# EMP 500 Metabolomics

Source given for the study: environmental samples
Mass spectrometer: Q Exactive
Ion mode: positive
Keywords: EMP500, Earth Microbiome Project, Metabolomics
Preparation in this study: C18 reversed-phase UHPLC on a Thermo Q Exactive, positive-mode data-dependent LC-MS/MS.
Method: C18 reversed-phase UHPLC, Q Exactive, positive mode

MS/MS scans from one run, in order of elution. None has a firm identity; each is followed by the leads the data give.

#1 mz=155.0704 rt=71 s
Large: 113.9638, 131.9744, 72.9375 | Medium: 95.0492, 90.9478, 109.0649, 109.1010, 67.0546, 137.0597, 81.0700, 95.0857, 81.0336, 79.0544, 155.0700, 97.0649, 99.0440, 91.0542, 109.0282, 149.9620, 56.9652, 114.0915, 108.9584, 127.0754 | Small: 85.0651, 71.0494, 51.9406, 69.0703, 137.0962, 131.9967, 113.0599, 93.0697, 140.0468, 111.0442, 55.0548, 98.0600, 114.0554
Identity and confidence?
The ion is C8H11O3+. Some main peaks are unassigned, so the spectrum may be mixed.

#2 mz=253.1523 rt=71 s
Large: 253.1525 [C11H22N2NaO3+ precursor] | Medium: 154.0845 [C6H13NNaO2+], 140.0685 [C5H11NNaO2+], 84.9598, 136.0619 | Small: 100.0245, 230.8815, 120.0806 [C8H10N+], 87.0442 [C4H7O2+], 154.1225 [C9H16NO+], 248.8915, 56.9653, 57.0704 [C4H9+], 118.0351, 85.0288 [C4H5O2+]
Annotation?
C11H22N2NaO3+; most likely C11H22N2O3 as [M+Na]+. No structure assigned. Class: Carboxylic acids and derivatives. This scan alone may not settle the call. (p = 0.74)

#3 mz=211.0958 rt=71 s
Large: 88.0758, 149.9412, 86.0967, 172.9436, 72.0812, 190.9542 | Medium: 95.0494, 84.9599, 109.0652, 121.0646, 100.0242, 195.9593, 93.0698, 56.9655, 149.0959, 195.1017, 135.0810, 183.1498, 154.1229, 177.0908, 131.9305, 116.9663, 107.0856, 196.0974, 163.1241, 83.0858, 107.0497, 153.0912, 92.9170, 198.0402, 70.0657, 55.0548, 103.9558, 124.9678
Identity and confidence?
Small ions: 135.0810 C9H11O+, 109.0652 C7H9O+, 107.0856 C8H11+, 107.0497 C7H7O+, 93.0698 C7H9+, 88.0758 C4H10NO+, 83.0858 C6H11+, 72.0812 C4H10N+, 70.0657 C4H8N+, 55.0548 C4H7+. No formula scored well. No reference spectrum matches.

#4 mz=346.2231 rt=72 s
Large: 102.0914 [C5H12NO+], 86.0966 [C5H12N+], 346.2230 [C17H32NO6+ precursor], 199.1807, 72.0812 [C4H10N+] | Medium: 123.1169 [C9H15+], 229.1183, 201.1240, 227.1753, 81.0700 [C6H9+], 145.0501 [C6H9O4+], 62.0605 [C2H8NO+], 183.1128, 152.0566 | Small: 84.0808 [C5H10N+], 128.1070 [C7H14NO+], 70.0654 [C4H8N+], 102.0551, 117.1025, 303.2053, 228.1343, 103.0947, 84.0443, 215.1391, 87.0998, 175.0342, 118.0860, 73.0842, 162.0766, 116.0704, 80.9481, 323.0949, 233.1502, 101.0236
What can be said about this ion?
C17H32NO6+; most likely C17H31NO6 as [M+H]+. No structure assigned. This scan alone may not settle the call. (p = 0.89).
Structure candidates for C17H31NO6 [M+H]+, most likely first: CC1(C)CC(OC(=O)CCC(=O)OCCO)CC(C)(C)N1CCO (in silico) 0.13; CC1(C)CC(OCCOC(=O)CCC(=O)O)CC(C)(C)N1CCO (in silico) 0.04; something else 0.83

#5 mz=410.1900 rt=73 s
Large: 136.0760 [C8H10NO+], 72.0811 [C4H10N+], 249.1599 [C14H21N2O2+], 86.0967 [C5H12N+] | Medium: 201.1242 [C9H17N2O3+], 182.0810 [C9H12NO3+], 229.1184 [C10H17N2O4+], 102.0549 [C4H8NO2+], 274.2327, 188.8080, 164.9588, 213.1261, 109.9533, 358.3655, 88.0408, 275.1970 | Small: 62.0943, 92.9123
What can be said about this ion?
[M+H]+ of C19H27N3O7; a weak lead is Glu-Val-Tyr, CC(C)C(NC(=O)C(N)CCC(=O)O)C(=O)NC(Cc1ccc(O)cc1)C(=O)O or something close to it. Class: Polypeptides. (p = 0.52).
Structure candidates for C19H27N3O7 [M+H]+, most likely first: Leu-Asp-Tyr, CC(C)CC(N)C(=O)NC(CC(=O)O)C(=O)NC(Cc1ccc(O)cc1)C(=O)O 0.05; Asp-Leu-Tyr, CC(C)CC(NC(=O)C(N)CC(=O)O)C(=O)NC(Cc1ccc(O)cc1)C(=O)O 0.04; Glu-Val-Tyr, CC(C)C(NC(=O)C(N)CCC(=O)O)C(=O)NC(Cc1ccc(O)cc1)C(=O)O 0.03; something else 0.88

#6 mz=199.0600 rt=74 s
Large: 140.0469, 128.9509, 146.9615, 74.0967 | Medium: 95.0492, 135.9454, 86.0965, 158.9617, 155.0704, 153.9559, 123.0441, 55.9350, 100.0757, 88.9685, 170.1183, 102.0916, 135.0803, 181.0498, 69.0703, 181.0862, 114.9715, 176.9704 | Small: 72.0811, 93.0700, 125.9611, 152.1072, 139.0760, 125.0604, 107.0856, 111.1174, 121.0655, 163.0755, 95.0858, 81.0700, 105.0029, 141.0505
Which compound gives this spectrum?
Losses from the precursor: CO2 to 155.0704. Small ions: 69.0703 C5H9+. No formula scored well. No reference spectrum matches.

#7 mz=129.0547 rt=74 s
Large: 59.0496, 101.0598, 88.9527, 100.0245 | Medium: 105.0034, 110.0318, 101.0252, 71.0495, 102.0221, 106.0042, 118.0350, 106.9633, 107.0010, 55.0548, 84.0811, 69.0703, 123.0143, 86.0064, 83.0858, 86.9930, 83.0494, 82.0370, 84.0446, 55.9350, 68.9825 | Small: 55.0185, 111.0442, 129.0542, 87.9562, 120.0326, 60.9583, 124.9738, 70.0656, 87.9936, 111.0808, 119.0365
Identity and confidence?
C6H9O3+; most likely C6H8O3 as [M+H]+. No structure assigned.

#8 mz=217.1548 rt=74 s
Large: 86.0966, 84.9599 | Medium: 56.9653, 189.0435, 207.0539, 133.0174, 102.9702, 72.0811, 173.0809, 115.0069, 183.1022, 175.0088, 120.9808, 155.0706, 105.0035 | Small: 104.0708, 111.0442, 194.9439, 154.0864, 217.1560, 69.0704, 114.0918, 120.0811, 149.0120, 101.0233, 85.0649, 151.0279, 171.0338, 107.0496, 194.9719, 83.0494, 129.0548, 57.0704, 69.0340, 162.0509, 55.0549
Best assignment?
C10H21N2O3+; most likely C10H20N2O3 as [M+H]+. No structure assigned.

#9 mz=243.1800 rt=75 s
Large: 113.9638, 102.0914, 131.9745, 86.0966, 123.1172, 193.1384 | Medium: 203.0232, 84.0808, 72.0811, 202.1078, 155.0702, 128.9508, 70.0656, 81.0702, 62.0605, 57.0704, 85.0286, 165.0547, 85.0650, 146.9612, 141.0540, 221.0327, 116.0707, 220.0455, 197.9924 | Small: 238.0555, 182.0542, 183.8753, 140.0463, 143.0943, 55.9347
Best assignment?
Small ions: 123.1172 C9H15+, 116.0707 C5H10NO2+, 86.0966 C5H12N+, 84.0808 C5H10N+, 81.0702 C6H9+, 72.0811 C4H10N+, 62.0605 C2H8NO+, 57.0704 C4H9+. No formula scored well. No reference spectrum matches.

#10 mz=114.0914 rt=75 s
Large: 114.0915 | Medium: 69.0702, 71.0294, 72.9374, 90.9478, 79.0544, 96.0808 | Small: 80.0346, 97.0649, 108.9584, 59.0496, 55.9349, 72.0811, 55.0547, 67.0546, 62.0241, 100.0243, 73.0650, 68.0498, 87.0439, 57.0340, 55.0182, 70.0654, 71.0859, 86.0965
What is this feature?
The ion is C6H12NO+.

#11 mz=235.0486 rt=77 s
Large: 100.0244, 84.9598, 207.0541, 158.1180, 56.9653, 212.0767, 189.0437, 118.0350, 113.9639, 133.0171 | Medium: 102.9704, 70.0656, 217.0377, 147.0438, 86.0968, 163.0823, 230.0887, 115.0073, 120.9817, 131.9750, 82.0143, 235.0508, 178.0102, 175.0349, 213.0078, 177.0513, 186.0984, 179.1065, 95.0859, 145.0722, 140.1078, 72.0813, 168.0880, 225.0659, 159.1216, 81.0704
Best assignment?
Reads as calcium adduct ion (CaC7H15O6+). This scan alone may not settle the call. (p = 0.74)

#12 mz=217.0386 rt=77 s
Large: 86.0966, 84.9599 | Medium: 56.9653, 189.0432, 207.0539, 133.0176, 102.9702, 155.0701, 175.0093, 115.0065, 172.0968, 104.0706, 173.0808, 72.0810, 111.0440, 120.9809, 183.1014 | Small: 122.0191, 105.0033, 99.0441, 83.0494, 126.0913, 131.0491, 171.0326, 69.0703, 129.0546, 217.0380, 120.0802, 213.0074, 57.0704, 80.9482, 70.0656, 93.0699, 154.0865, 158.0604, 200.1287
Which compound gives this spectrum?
Losses from the precursor: CO to 189.0432. No formula scored well. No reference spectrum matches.

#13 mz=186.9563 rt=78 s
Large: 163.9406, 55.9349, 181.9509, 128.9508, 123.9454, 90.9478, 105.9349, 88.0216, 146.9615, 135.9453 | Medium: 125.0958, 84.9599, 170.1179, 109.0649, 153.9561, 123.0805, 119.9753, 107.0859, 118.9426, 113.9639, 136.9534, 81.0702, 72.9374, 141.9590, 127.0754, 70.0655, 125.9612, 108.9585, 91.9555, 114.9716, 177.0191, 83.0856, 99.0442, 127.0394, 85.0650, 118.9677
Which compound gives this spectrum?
Likely inorganic or metal-containing ion. (p = 0.80)

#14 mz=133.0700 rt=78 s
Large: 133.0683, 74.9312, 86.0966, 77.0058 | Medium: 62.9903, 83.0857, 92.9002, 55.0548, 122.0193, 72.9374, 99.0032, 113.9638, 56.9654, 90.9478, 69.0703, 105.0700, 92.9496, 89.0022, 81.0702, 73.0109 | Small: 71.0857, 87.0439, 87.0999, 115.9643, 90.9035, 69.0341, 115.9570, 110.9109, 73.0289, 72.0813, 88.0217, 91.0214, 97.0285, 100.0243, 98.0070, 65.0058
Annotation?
Small ions: 83.0857 C6H11+, 71.0857 C5H11+, 69.0703 C5H9+, 55.0548 C4H7+. No formula scored well. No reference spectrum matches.

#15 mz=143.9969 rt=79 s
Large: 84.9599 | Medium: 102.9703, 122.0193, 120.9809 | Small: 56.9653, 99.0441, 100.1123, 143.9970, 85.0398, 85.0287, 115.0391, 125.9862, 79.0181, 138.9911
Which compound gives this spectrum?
Likely inorganic or metal-containing ion. (p = 0.80)
